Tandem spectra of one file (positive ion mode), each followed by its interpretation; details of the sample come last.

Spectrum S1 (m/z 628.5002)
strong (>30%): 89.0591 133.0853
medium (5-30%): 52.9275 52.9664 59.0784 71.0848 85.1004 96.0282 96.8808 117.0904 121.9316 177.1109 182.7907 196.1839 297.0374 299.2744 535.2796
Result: Tentatively CCCCCCCCCCCCCCOCCOCCOCCOCCOCCOCCOCCOCCOCCO or a related isomer (C32H66O10, [M+NH4]+). Retention time: 723 s.
Annotated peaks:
71.0848 C5H11+
85.1004 C6H13+
89.0591 C4H9O2+
117.0904 C6H13O2+
133.0853 C6H13O3+
177.1109 C8H17O4+
Possible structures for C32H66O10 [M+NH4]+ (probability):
CCCCCCCCCCCCCCOCCOCCOCCOCCOCCOCCOCCOCCOCCO (0.65)
not listed (0.35)

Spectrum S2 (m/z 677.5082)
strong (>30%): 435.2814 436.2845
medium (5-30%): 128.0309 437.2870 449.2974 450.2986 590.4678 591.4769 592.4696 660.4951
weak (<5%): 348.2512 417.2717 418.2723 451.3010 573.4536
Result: Ion formula C37H70N2NaO7+; adduct and structure open. A better scan would help confirm this. Retention time: 768 s.

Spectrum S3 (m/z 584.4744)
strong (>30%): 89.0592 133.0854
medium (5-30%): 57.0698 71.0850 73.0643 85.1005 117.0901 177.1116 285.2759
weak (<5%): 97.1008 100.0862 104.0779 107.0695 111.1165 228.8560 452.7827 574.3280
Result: Tentatively CCCCCCCCCCCCCCOCCOCCOCCOCCOCCOCCOCCOCCO or a related isomer (C30H62O9, [M+NH4]+). Class: Organooxygen compounds. Retention time: 722 s.
Annotated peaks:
57.0698 C4H9+
71.0850 C5H11+
73.0643 C4H9O+
85.1005 C6H13+
89.0592 C4H9O2+
97.1008 C7H13+
111.1165 C8H15+
117.0901 C6H13O2+
133.0854 C6H13O3+
177.1116 C8H17O4+
Possible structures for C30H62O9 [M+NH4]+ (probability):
CCCCCCCCCCCCCCOCCOCCOCCOCCOCCOCCOCCOCCO (0.35)
not listed (0.65)

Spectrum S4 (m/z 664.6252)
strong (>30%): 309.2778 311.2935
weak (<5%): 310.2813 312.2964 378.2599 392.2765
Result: Ranked ion formulas (unconfirmed): C42H82NO4+ (71% of fragment height). If C42H82NO4+: fragment formulas: 311.2935 C20H39O2+, 309.2778 C20H37O2+. Retention time: 779 s.

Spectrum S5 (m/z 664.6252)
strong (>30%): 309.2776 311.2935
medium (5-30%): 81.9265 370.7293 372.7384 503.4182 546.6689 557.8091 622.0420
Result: Best ion formula, uncertain: C42H82NO4+. Retention time: 790 s.
Annotated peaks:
309.2776 C20H37O2+
311.2935 C20H39O2+
Possible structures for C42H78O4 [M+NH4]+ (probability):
13-[(11Z,14Z)-icosa-11,14-dienoyl]oxydocosanoic acid, CCCCCC=CCC=CCCCCCCCCCC(=O)OC(CCCCCCCCC)CCCCCCCCCCCC(=O)O (0.11)
not listed (0.89)

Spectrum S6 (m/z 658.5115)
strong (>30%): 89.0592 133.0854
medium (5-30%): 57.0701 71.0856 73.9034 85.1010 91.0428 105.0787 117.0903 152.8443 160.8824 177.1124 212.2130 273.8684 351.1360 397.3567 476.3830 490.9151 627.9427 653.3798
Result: Tentatively C13-Alcohol-10-ethoxylate, CCCCCCCCCCCCCOCCOCCOCCOCCOCCOCCOCCOCCOCCOCCO or a related isomer (C33H68O11, [M+NH4]+). Retention time: 695 s.
Annotated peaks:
57.0701 C4H9+
71.0856 C5H11+
85.1010 C6H13+
89.0592 C4H9O2+
117.0903 C6H13O2+
133.0854 C6H13O3+
Possible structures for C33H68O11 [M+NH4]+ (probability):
C13-Alcohol-10-ethoxylate, CCCCCCCCCCCCCOCCOCCOCCOCCOCCOCCOCCOCCOCCOCCO (0.42)
CC(C)CCCCCCCCCCOCCOCCOCCOCCOCCOCCOCCOCCOCCOCCO (0.05)
not listed (0.53)

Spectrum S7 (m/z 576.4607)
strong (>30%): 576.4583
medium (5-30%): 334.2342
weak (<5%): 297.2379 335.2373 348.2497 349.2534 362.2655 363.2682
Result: Likely NAGly 15:0/16:0, CCCCCCCCCCCCCCC(=O)OC(CCCCCCCC)CCCCCCC(=O)NCC(=O)O or a close isomer (C33H63NO5, [M+Na]+). Class: Carboxylic acids and derivatives. Retention time: 791 s.
Annotated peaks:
334.2342 C18H33NNaO3+
348.2497 C19H35NNaO3+
362.2655 C20H37NNaO3+
576.4583 C33H63NNaO5+ precursor
Possible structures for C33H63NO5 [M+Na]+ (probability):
Topostin B-553, CCCCCCCCCCCCCC(CC(=O)NCC(=O)O)OC(=O)CCCCCCCCCCCC(C)C (0.29)
NAGly 15:0/16:0, CCCCCCCCCCCCCCC(=O)OC(CCCCCCCC)CCCCCCC(=O)NCC(=O)O (0.26)
CC(C)CCCCCCCCCCCC(=O)OC(CCCCCCCCCCC(C)C)CC(=O)NCC(=O)O (0.08)
CC(C)CCCCCCCCCCCC(CC(=O)NCC(=O)O)OC(=O)CCCCCCCCCCC(C)C (0.05)
not listed (0.32)

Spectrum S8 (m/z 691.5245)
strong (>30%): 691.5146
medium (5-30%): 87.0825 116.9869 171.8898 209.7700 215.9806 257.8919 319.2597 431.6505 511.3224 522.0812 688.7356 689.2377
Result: Ion formula C38H72N2NaO7+; adduct and structure open. A better scan would help confirm this. Retention time: 797 s.

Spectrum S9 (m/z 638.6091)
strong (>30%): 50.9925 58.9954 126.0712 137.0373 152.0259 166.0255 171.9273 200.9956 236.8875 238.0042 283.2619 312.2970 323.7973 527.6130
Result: Best ion formula, uncertain: C40H80NO4+. Retention time: 815 s.

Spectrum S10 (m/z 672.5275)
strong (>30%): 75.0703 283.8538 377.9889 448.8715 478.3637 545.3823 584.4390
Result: Ion formula C34H74NO11+; adduct and structure open. A better scan would help confirm this. Retention time: 725 s.

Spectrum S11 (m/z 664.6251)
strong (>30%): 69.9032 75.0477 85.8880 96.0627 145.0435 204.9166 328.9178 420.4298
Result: Best ion formula, uncertain: C42H82NO4+. A better scan would help confirm this. Retention time: 804 s.

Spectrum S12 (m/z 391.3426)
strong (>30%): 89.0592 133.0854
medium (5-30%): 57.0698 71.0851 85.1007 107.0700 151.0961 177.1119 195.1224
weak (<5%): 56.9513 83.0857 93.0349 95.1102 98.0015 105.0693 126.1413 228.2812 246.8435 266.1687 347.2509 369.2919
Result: Tentatively 2-[2-[2-(2-tetradecoxyethoxy)ethoxy]ethoxy]ethanol, CCCCCCCCCCCCCCOCCOCCOCCOCCO or a related isomer (C22H46O5, [M+H]+). Retention time: 711 s.
Annotated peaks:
57.0698 C4H9+
71.0851 C5H11+
85.1007 C6H13+
107.0700 C4H11O3+
151.0961 C6H15O4+
195.1224 C8H19O5+
Possible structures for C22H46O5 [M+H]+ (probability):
2-[2-[2-(2-tetradecoxyethoxy)ethoxy]ethoxy]ethanol, CCCCCCCCCCCCCCOCCOCCOCCOCCO (0.63)
not listed (0.37)

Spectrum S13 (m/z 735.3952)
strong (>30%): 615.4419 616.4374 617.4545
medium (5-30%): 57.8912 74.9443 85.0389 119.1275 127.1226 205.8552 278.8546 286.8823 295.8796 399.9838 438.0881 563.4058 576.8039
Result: Small ions: 127.1226 C7H15N2+, 85.0389 C3H5N2O+. Retention time: 760 s.

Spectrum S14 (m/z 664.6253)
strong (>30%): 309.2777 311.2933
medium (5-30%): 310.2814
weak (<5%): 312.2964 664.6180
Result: Ranked ion formulas (unconfirmed): C42H82NO4+ (78% of fragment height). If C42H82NO4+: peaks explained: 311.2933 C20H39O2+, 309.2777 C20H37O2+. Retention time: 767 s.

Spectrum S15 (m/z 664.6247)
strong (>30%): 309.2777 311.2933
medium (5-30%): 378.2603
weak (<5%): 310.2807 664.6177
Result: Ranked ion formulas (unconfirmed): C42H82NO4+ (71% of fragment height). If C42H82NO4+: peaks explained: 311.2933 C20H39O2+, 309.2777 C20H37O2+. Retention time: 765 s.

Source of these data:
Source given for the study: environmental samples
Acquired on: LTQ Orbitrap Elite
Preparation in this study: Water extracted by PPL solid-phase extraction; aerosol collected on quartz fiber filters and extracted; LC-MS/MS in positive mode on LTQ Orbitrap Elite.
Latitude and longitude as deposited: 32.55 N, 117.08 W
Extract: PPL solid-phase extraction
Site: Tijuana River
Material: seawater or river water
Setting: river water (Tijuana River)
Method: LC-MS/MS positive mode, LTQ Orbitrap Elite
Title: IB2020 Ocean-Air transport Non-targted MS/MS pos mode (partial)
